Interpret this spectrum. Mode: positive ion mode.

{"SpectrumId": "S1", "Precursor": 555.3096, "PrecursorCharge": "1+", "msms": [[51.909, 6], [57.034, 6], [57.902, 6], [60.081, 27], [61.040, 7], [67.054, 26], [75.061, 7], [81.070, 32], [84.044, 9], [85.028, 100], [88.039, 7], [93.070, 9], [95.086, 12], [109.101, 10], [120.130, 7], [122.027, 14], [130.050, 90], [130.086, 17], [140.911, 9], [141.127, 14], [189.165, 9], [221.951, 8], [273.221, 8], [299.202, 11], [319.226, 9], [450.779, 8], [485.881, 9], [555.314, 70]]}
Candidate ion formulas, none certain: C28H47N2O7S+ (82% of fragment height). By mass alone: 130.086 C6H12NO2+, 130.050 C5H8NO3+, 109.101 C8H13+, 95.086 C7H11+, 93.070 C7H9+, 88.039 C3H6NO2+, 85.028 C4H5O2+, 84.044 C4H6NO+, 81.070 C6H9+, 67.054 C5H7+, 60.081 C3H10N+, 57.034 C3H5O+. RT 4.7 min.

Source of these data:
Organism or sample type: Homo sapiens
Instrument: Q Exactive
Preparation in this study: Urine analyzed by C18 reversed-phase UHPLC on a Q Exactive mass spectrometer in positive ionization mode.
Material: urine
Clinical group: type 1 diabetes
Method: C18 RP-UHPLC positive mode, Q Exactive
Study: SEED Grants - - Urine
